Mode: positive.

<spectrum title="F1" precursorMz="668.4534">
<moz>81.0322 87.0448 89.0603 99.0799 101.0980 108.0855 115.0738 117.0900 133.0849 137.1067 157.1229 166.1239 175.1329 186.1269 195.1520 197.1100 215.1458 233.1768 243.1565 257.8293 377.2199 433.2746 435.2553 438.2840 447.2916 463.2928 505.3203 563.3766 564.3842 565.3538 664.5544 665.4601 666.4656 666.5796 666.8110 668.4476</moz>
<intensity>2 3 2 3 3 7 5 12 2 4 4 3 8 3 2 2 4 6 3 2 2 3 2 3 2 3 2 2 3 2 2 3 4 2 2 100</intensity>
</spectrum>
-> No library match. No formula scored well. Low-mass fragments fit 157.1229 C9H17O2+, 137.1067 C8H13N2+, 89.0603 C4H9O2+, 87.0448 C4H7O2+. Eluted at 8.8 min.

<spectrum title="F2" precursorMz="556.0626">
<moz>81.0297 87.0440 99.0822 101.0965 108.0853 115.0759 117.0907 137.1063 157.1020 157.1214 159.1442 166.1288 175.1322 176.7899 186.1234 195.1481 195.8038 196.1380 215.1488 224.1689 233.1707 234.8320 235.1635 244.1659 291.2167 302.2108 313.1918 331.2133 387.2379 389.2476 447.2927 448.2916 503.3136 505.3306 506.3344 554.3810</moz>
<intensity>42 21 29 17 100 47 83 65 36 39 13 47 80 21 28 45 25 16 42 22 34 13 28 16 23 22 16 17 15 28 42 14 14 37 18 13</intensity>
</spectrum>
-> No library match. No formula scored well. Low-mass fragments fit 157.1020 C12H13+, 115.0759 C6H11O2+, 101.0965 C6H13O+, 87.0440 C4H7O2+. Eluted at 8.7 min.

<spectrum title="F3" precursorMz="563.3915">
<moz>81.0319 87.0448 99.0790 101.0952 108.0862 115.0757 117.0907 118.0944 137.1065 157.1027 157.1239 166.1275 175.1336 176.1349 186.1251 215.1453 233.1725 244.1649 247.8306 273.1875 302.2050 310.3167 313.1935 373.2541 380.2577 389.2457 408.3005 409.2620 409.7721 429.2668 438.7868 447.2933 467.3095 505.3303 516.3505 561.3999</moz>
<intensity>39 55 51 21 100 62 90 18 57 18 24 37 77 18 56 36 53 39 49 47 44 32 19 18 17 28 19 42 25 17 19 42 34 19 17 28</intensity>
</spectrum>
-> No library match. No formula scored well. Low-mass fragments fit 115.0757 C6H11O2+, 87.0448 C4H7O2+. Eluted at 8.6 min.

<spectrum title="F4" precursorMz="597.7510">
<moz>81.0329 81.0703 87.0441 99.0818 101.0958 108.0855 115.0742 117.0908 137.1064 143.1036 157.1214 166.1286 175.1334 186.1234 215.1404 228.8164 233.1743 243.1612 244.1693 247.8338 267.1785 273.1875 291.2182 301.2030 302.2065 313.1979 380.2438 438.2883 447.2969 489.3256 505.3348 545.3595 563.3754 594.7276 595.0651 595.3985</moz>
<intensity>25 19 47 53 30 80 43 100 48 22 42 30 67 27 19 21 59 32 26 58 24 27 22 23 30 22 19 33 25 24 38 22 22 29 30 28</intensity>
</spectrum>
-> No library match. No formula scored well. Low-mass fragments fit 87.0441 C4H7O2+, 81.0703 C6H9+. Eluted at 8.7 min.

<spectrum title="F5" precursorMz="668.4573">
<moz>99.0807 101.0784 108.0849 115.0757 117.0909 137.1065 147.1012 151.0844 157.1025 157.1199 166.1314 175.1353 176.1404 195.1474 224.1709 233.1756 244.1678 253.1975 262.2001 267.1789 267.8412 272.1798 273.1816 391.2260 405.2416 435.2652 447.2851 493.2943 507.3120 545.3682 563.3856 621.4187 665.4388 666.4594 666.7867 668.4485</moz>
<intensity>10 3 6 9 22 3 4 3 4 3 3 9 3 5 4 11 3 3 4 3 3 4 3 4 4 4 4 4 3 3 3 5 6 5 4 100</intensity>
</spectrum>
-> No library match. No formula scored well. Low-mass fragments fit 115.0757 C6H11O2+, 99.0807 C6H11O+. Eluted at 8.7 min.

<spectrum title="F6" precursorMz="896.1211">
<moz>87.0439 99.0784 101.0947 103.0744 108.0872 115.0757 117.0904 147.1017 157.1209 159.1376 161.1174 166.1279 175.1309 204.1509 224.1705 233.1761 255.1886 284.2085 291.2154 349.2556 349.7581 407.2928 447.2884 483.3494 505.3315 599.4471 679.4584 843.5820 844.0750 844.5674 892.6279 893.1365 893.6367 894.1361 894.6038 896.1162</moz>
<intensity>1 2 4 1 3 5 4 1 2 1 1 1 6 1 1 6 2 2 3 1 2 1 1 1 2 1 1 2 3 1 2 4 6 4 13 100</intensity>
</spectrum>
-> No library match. No formula scored well. Low-mass fragments fit 161.1174 C8H17O3+, 147.1017 C7H15O3+, 115.0757 C6H11O2+, 87.0439 C4H7O2+. Eluted at 8.7 min.

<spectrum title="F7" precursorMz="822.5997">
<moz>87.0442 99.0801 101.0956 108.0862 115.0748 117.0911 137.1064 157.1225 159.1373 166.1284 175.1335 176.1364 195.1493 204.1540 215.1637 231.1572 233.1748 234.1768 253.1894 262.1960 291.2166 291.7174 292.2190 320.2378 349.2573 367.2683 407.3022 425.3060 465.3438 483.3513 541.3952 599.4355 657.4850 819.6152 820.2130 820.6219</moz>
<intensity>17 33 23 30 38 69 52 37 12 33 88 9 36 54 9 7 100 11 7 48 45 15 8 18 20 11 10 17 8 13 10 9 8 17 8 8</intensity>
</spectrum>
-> Ion formula probably C47H85NO8P+. Eluted at 8.6 min.
Peak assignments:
m/z 657.4850 C37H70O7P+ (loss of C10H15NO)
m/z 425.3060 C28H41O3+
m/z 320.2378 C23H30N+
m/z 291.2166 C15H31O5+
m/z 233.1748 C12H25O4+
m/z 215.1637 C12H23O3+
m/z 175.1335 C9H19O3+
m/z 159.1373 C9H19O2+
m/z 157.1225 C9H17O2+
m/z 117.0911 C6H13O2+
m/z 115.0748 C6H11O2+
m/z 101.0956 C6H13O+
m/z 99.0801 C6H11O+
m/z 87.0442 C4H7O2+

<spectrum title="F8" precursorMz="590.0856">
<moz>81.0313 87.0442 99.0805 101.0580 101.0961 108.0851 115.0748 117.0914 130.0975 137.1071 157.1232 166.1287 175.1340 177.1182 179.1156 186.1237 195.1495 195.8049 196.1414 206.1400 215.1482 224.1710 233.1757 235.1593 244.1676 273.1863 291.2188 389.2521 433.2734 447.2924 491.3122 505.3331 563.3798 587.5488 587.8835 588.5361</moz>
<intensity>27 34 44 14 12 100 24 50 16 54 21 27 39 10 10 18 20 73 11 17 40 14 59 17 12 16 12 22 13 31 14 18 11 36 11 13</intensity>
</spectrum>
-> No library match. No formula scored well. Low-mass fragments fit 157.1232 C9H17O2+, 137.1071 C8H13N2+, 130.0975 C5H12N3O+, 117.0914 C6H13O2+, 101.0961 C6H13O+, 99.0805 C6H11O+, 87.0442 C4H7O2+. Eluted at 8.7 min.

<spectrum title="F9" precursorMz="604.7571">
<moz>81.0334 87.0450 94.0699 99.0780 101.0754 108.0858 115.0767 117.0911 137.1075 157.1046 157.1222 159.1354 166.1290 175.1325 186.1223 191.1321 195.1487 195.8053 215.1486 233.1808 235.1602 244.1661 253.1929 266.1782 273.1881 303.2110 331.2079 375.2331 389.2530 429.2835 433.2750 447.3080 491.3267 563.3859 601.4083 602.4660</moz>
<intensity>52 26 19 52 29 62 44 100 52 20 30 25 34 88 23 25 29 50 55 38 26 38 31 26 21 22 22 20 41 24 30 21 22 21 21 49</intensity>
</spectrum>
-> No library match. No formula scored well. Low-mass fragments fit 137.1075 C8H13N2+, 117.0911 C6H13O2+, 81.0334 C5H5O+. Eluted at 8.7 min.

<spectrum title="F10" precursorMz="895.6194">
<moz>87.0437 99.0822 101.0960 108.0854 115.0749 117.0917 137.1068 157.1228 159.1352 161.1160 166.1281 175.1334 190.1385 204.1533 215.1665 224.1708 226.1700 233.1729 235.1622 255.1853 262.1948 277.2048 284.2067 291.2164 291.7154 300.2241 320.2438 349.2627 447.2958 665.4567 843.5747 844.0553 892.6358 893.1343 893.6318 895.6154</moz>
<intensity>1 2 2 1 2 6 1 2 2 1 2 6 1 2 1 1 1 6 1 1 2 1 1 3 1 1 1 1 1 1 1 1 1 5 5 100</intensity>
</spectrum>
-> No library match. No formula scored well. Low-mass fragments fit 157.1228 C9H17O2+, 137.1068 C8H13N2+, 117.0917 C6H13O2+, 101.0960 C6H13O+, 87.0437 C4H7O2+. Eluted at 8.7 min.

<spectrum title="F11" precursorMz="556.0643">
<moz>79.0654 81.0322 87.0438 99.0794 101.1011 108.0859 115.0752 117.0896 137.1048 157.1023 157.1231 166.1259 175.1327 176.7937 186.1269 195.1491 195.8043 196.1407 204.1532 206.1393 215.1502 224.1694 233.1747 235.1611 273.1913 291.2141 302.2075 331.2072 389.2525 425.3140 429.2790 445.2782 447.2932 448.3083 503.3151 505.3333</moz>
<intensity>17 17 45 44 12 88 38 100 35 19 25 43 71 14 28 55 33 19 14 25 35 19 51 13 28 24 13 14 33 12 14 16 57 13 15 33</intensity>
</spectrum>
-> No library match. No formula scored well. Low-mass fragments fit 157.1231 C9H17O2+, 87.0438 C4H7O2+. Eluted at 8.7 min.

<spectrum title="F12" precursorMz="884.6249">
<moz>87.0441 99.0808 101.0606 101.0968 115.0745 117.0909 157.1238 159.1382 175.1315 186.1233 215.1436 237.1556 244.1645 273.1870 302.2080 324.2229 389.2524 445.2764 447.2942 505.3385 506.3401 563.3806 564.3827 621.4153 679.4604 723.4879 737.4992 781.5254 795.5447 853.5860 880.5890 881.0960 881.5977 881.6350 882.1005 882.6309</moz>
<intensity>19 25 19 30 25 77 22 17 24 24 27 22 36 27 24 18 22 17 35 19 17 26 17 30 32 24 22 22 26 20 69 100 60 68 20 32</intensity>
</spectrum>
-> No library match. No formula scored well. Precursor loses CH5N to 853.5860. Low-mass fragments fit 159.1382 C9H19O2+, 117.0909 C6H13O2+, 101.0968 C6H13O+, 99.0808 C6H11O+, 87.0441 C4H7O2+. Eluted at 8.7 min.

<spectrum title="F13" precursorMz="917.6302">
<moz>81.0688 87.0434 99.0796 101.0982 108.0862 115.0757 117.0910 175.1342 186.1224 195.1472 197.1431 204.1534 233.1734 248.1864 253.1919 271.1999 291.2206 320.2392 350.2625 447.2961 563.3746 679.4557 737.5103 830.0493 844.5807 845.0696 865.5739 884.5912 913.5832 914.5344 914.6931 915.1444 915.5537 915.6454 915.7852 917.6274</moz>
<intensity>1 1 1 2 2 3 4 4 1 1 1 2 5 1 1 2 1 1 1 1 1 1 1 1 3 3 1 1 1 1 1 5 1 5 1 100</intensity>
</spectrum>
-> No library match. No formula scored well. Low-mass fragments fit 117.0910 C6H13O2+, 115.0757 C6H11O2+. Eluted at 8.7 min.

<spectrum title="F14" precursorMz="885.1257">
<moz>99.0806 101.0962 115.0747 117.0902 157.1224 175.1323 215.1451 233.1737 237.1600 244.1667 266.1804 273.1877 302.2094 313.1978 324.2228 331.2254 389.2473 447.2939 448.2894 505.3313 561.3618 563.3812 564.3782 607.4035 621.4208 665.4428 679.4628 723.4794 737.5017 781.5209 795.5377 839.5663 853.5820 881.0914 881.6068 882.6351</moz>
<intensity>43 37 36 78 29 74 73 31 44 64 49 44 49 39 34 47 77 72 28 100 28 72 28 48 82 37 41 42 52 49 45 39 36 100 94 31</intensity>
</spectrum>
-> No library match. No formula scored well. Low-mass fragments fit 157.1224 C9H17O2+, 101.0962 C6H13O+, 99.0806 C6H11O+. Eluted at 8.7 min.

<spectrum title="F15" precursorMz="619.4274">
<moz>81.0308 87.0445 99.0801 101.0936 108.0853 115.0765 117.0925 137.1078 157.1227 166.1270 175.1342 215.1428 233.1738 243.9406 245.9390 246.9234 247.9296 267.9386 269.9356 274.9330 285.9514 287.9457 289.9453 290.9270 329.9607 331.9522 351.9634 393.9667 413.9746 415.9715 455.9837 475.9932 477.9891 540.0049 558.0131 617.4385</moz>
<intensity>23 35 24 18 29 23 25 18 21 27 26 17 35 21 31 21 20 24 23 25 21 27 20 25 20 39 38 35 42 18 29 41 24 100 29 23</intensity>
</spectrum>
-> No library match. No formula scored well. Low-mass fragments fit 157.1227 C9H17O2+, 137.1078 C8H13N2+, 87.0445 C4H7O2+. Eluted at 8.6 min.

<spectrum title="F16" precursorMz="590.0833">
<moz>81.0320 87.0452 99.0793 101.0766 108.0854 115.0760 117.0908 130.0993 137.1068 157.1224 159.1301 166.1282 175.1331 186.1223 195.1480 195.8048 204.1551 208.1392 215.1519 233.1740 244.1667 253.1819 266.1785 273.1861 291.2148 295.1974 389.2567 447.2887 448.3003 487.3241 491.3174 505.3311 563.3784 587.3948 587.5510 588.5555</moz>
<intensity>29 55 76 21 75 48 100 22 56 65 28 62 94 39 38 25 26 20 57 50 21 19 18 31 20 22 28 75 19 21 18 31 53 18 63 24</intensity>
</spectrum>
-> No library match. No formula scored well. Low-mass fragments fit 157.1224 C9H17O2+, 137.1068 C8H13N2+, 115.0760 C6H11O2+. Eluted at 8.7 min.
